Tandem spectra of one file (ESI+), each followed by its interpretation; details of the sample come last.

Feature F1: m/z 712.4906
**DOMINANT, >40%** 575.503 [C35H68NaO4+]
**INTERMEDIATE, 10-40%** 120.926,163.976,549.482,576.508,712.492 [C37H72NNaO8P+ (precursor)]
**MINOR, <10%** 95.038,121.062,137.096 [C9H13O+],149.097,177.131,237.198,265.230,280.241,311.239 [C22H31O+],413.198,550.489,571.460,572.474 [C31H68NNaO4P+],669.440,670.462
Interpretation: A weak lead: PE 32:1, C37H72NO8P, [M+Na]+. (p = 0.50). RT 317 s.

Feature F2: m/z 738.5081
**DOMINANT, >40%** 163.975 [C3H3NO5P+],738.508 [C39H74NNaO8P+ (precursor)]
**INTERMEDIATE, 10-40%** 120.927,194.973,549.487,575.504,576.500,597.483 [C37H66NaO4+],598.489 [C33H70NNaO4P+],695.465 [C37H69NaO8P+ (C2H5N lost)],696.471
**MINOR, <10%** 97.058,121.062 [C6H10NaO+],228.961,294.912,413.198,441.240,456.247 [C21H40NNaO6P+],459.241,550.488,563.504,735.472
Interpretation: Likely the lipid PE 34:2 (C39H74NO8P, [M+Na]+). Another ion of the same compound would help confirm this. (p = 0.75). RT 320 s.

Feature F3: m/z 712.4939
**DOMINANT, >40%** 575.502 [C35H68NaO4+]
**INTERMEDIATE, 10-40%** 120.927,163.975 [C3H3NO5P+],549.487,571.467 [C35H64NaO4+],576.505
**MINOR, <10%** 95.039,121.060,135.078 [C7H12NaO+],237.198,280.247,339.272,550.483,551.495,572.472,669.455,670.459,710.472,712.494 [C37H72NNaO8P+ (precursor)]
Interpretation: A weak lead: PE 32:1, C37H72NO8P, [M+Na]+. (p = 0.50). RT 323 s.

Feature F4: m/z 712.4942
**DOMINANT, >40%** 575.501 [C35H68NaO4+]
**INTERMEDIATE, 10-40%** 120.927,163.976,549.485,571.466 [C35H64NaO4+],576.509 [C33H71NO4P+],669.449 [C35H67NaO8P+ (C2H5N lost)]
**MINOR, <10%** 95.040,97.056,109.058,121.060,219.185,237.200,265.234,280.243,311.241,547.469,550.489,569.453,572.467,670.448,712.489
Interpretation: A weak lead: PE 32:1, C37H72NO8P, [M+Na]+. (p = 0.50). RT 325 s.

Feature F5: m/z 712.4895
**DOMINANT, >40%** 575.501 [C35H68NaO4+]
**INTERMEDIATE, 10-40%** 163.976,549.484,550.491,571.467 [C35H64NaO4+],576.502,669.447 [C35H67NaO8P+ (C2H5N lost)]
**MINOR, <10%** 69.018,81.022,120.926,135.079 [C7H12NaO+],145.959,163.114,219.182,237.198,280.244,311.241,519.260,569.453,572.472 [C36H62NO4+],670.449,712.494 [C37H72NNaO8P+ (precursor)]
Interpretation: A weak lead: PE 32:1, C37H72NO8P, [M+Na]+. (p = 0.50). RT 329 s.

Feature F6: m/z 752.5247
**DOMINANT, >40%** 163.975 [C3H3NO5P+],589.520,611.501,749.496,752.524 [C40H76NNaO8P+ (precursor)]
**INTERMEDIATE, 10-40%** 120.925,194.979,202.990,519.255,590.523,591.519,612.505,709.478 [C38H71NaO8P+ (C2H5N lost)],710.491,748.478,750.494
**MINOR, <10%** 167.948,198.948,265.228,427.216,562.501,575.502
Interpretation: Ion formula probably C40H76NNaO8P+. (p = 0.61). RT 349 s.

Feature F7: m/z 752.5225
**DOMINANT, >40%** 120.926,163.975 [C3H3NO5P+],589.519,611.502,749.494,752.525 [C40H76NNaO8P+ (precursor)]
**INTERMEDIATE, 10-40%** 194.978,577.511,590.518,591.526,612.501,709.480 [C38H71NaO8P+ (C2H5N lost)],710.483,750.496
**MINOR, <10%** 167.948,175.976,228.961,563.505,575.505,613.500,748.483,750.558
Interpretation: Ion formula probably C40H76NNaO8P+. RT 351 s.

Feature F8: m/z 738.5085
**DOMINANT, >40%** 163.976,575.501 [C37H67O4+],597.482,738.507 [C41H73NO8P+ (precursor)]
**INTERMEDIATE, 10-40%** 120.927,194.975,549.478,576.506,598.485,695.464 [C39H68O8P+ (C2H5N lost)],696.471,735.480
**MINOR, <10%** 121.062,137.096 [C9H13O+],228.959,413.198,550.489,563.500,577.517 [C37H69O4+],599.488,615.497 [C39H67O5+],697.474 [C39H70O8P+ (C2H3N lost)]
Interpretation: Ion formula probably C41H73NO8P+. (p = 0.57). RT 352 s.

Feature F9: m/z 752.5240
**DOMINANT, >40%** 120.925,163.975 [C3H3NO5P+],589.518,749.494,752.524 [C40H76NNaO8P+ (precursor)]
**INTERMEDIATE, 10-40%** 145.963 [C3HNO4P+],194.974,427.213,519.251,590.527,611.500 [C38H68NaO4+],612.503 [C39H66NO4+],709.480 [C38H71NaO8P+ (C2H5N lost)],710.490,750.495,750.568
**MINOR, <10%** 185.966,228.964,575.500,591.525,613.503,748.493
Interpretation: Ion formula probably C40H76NNaO8P+. RT 353 s.

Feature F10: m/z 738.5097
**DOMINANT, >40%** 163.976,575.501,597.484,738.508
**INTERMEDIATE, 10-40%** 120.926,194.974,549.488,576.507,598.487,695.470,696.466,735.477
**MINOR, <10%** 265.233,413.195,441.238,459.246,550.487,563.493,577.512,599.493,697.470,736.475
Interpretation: Ion formula probably C41H73NO8P+. RT 354 s.

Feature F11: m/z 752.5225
**DOMINANT, >40%** 163.975 [C3H3NO5P+],589.516,611.503,749.491,752.527 [C40H76NNaO8P+ (precursor)]
**INTERMEDIATE, 10-40%** 120.925,194.975,577.512,590.521,612.502 [C39H66NO4+],709.479 [C38H71NaO8P+ (C2H5N lost)],710.487,750.489
**MINOR, <10%** 202.995,251.214,265.234,427.225,519.254,575.500,613.523,748.487,750.553
Interpretation: Ion formula probably C40H76NNaO8P+. (p = 0.61). RT 355 s.

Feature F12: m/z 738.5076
**DOMINANT, >40%** 120.926,163.976,194.975,575.501,597.487,738.508 [C39H74NNaO8P+ (precursor)]
**INTERMEDIATE, 10-40%** 413.195,549.486,576.503,598.488,695.463 [C37H69NaO8P+ (C2H5N lost)],696.465,735.479
**MINOR, <10%** 145.962 [CH2NNaO4P+],237.199,441.232,459.245 [C21H41NaO7P+],550.495,577.492,599.494,697.468,736.482
Interpretation: Ion formula C39H74NNaO8P+; adduct and structure open. Class: Glycerophospholipids. Another ion of the same compound would help confirm this. (p = 0.96). RT 356 s.

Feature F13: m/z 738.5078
**DOMINANT, >40%** 120.926,163.976,575.502,597.486,738.507 [C39H74NNaO8P+ (precursor)]
**INTERMEDIATE, 10-40%** 194.974,549.488,576.506,598.487,695.465 [C37H69NaO8P+ (C2H5N lost)],696.467,735.482
**MINOR, <10%** 83.038,228.963,237.200,413.197,459.234,550.499,563.507 [C36H67O4+],577.511,599.493,736.488
Interpretation: Ion formula C39H74NNaO8P+; adduct and structure open. Another ion of the same compound would help confirm this. (p = 0.97). RT 359 s.

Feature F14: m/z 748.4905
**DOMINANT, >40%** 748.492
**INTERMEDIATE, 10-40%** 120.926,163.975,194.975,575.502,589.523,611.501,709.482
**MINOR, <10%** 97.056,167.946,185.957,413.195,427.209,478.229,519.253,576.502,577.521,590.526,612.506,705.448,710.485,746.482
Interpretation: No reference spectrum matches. Ranked ion formulas (unconfirmed): C42H71NO8P+ (score 0.14, explains 85%). RT 370 s.

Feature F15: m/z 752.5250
**DOMINANT, >40%** 120.926,163.976 [C3H3NO5P+],589.514,611.502,709.481 [C38H71NaO8P+ (C2H5N lost)],749.493,752.525 [C40H76NNaO8P+ (precursor)]
**INTERMEDIATE, 10-40%** 194.973,427.218,577.519,590.523,612.501,710.481,750.498
**MINOR, <10%** 138.941,145.964 [C3HNO4P+],167.947 [C3NNaO4P+],185.957,346.770,441.231,711.504,750.555
Interpretation: Ion formula probably C40H76NNaO8P+. RT 386 s.

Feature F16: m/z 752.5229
**DOMINANT, >40%** 163.976 [C3H3NO5P+],589.519,611.500 [C38H68NaO4+],749.500,752.526 [C40H76NNaO8P+ (precursor)]
**INTERMEDIATE, 10-40%** 120.925,590.517,612.507,709.479 [C38H71NaO8P+ (C2H5N lost)],710.485,750.490
**MINOR, <10%** 135.082 [C9H11O+],145.962 [CH2NNaO4P+],184.858,194.975,427.205,563.500,577.518,591.527,613.522,711.497,748.494
Interpretation: Ion formula probably C40H76NNaO8P+. RT 388 s.

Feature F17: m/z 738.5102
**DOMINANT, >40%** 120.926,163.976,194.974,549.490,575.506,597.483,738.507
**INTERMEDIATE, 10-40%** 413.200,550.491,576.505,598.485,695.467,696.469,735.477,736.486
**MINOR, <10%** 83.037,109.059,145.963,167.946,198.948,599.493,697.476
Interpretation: Ion formula probably C41H73NO8P+. RT 389 s.

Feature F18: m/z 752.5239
**DOMINANT, >40%** 163.976,589.518,611.500 [C38H68NaO4+],749.492,752.526 [C40H76NNaO8P+ (precursor)]
**INTERMEDIATE, 10-40%** 120.924,590.519,612.503,709.477 [C38H71NaO8P+ (C2H5N lost)],710.477 [C37H70NNaO8P+ (C3H6 lost)],750.490
**MINOR, <10%** 138.938,145.962,175.979,194.977,202.990,442.235,563.505,577.517,578.513,591.525,613.496
Interpretation: Ion formula probably C40H76NNaO8P+. (p = 0.61). RT 390 s.

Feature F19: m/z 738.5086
**DOMINANT, >40%** 120.926,163.976 [C3H3NO5P+],194.975,549.484,575.501 [C37H67O4+],576.502,597.481,695.467 [C39H68O8P+ (C2H5N lost)],735.477,738.511 [C41H73NO8P+ (precursor)]
**INTERMEDIATE, 10-40%** 184.860,413.198,550.487,563.494,598.490,599.490,696.468,736.486
**MINOR, <10%** 164.976,265.235,459.236,577.510
Interpretation: Ion formula probably C41H73NO8P+. (p = 0.57). RT 390 s.

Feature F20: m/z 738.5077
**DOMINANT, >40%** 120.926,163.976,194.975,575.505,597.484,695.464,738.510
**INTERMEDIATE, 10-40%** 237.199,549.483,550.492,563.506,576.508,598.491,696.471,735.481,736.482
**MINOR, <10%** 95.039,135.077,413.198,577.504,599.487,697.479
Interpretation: Ion formula probably C41H73NO8P+. RT 393 s.

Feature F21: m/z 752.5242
**DOMINANT, >40%** 163.975 [C3H3NO5P+],589.517,611.502,752.520 [C40H76NNaO8P+ (precursor)]
**INTERMEDIATE, 10-40%** 120.925,577.512,590.521,612.507,709.481 [C38H71NaO8P+ (C2H5N lost)],710.484,749.501,750.491
**MINOR, <10%** 145.962 [CH2NNaO4P+],167.945 [C3NNaO4P+],184.859,427.217,441.231,459.242,563.496,591.521,613.506,748.485
Interpretation: Ion formula probably C40H76NNaO8P+. RT 394 s.

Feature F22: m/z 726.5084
**DOMINANT, >40%** 163.976,563.503,585.485 [C36H66NaO4+],589.518 [C36H70NaO4+],683.462 [C36H69NaO8P+ (C2H5N lost)],685.436,686.443,726.510 [C38H74NNaO8P+ (precursor)]
**INTERMEDIATE, 10-40%** 120.926,145.962 [CH2NNaO4P+],564.503,586.487 [C37H64NO4+],590.524,684.467
**MINOR, <10%** 83.038,109.059,149.097 [C10H13O+],251.217,551.493,565.516,687.447,724.489
Interpretation: Ion formula probably C38H74NNaO8P+. (p = 0.51). RT 396 s.

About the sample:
Species: Pseudomonas fluorescens
Acquired on: impact HD
This injection: setting: growth temperature 30 C; strain: DSM 106121; extract: water; medium: DSMZ medium 1
Data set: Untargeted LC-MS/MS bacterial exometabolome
